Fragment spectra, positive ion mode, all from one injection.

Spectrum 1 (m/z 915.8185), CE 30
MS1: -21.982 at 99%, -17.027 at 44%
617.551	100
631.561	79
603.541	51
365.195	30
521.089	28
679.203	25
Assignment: The ion is C58H108NO6+. What was isolated is the M+1 isotope of that ion. Elutes at 1308 s.

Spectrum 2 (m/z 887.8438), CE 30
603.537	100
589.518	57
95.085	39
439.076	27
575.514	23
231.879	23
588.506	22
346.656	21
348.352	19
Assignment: Ion formula probably C58H111O5+. This scan alone may not settle the call. Elutes at 1308 s.

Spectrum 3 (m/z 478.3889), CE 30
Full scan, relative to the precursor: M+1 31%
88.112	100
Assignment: The ion is C29H52NO4+. Elutes at 1308 s.
Peaks: 88.112 C5H14N+

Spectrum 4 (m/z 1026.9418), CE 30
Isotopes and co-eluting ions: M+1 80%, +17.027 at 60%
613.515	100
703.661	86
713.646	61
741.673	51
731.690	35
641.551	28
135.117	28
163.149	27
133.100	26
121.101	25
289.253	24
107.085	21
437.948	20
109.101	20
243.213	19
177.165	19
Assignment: The ion is C66H124NO6+. Elutes at 1309 s.

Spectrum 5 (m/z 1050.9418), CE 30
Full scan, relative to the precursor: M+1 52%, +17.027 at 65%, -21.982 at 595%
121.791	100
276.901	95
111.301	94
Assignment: The ion is C68H124NO6+. This scan alone may not settle the call. Much of the strong signal is not assigned to this ion. Elutes at 1309 s.

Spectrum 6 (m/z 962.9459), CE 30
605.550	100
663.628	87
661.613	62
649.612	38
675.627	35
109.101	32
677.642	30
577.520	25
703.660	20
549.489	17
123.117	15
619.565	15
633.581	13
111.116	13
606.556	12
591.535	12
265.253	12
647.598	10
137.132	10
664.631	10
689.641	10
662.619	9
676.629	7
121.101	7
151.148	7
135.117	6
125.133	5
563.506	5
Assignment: Fragments with one fitting formula: 137.132 C10H17+, 135.117 C10H15+, 123.117 C9H15+, 121.101 C9H13+, 111.116 C8H15+, 109.101 C8H13+. The spectrum may be mixed. Elutes at 1309 s.

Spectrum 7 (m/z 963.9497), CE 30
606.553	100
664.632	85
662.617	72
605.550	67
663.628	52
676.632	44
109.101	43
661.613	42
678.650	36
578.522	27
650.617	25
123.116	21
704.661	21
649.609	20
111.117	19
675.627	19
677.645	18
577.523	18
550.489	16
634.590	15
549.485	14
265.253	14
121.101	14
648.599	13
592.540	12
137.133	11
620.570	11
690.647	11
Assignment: Fragments with one fitting formula: 137.133 C10H17+, 123.116 C9H15+, 121.101 C9H13+, 111.117 C8H15+, 109.101 C8H13+. The spectrum may be mixed. Elutes at 1309 s.

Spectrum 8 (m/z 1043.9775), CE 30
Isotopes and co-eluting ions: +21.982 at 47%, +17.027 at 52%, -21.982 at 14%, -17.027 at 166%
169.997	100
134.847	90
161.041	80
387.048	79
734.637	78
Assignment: Ion formula probably C67H128NO6+. What was isolated is the M+1 isotope of that ion. Elutes at 1310 s.

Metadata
Species: Caenorhabditis elegans
Instrument: Thermo Orbitrap ID-X Tribrid
Study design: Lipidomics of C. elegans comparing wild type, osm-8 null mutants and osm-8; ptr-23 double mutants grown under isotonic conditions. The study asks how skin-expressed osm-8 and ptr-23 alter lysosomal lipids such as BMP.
Material: whole worms (day 1 adults)
Medium: NGM plates with OP50, 51 mM NaCl
Genotype: wild type
Time: day 1 adult
Method: positive mode lipidomics, C18
Dataset: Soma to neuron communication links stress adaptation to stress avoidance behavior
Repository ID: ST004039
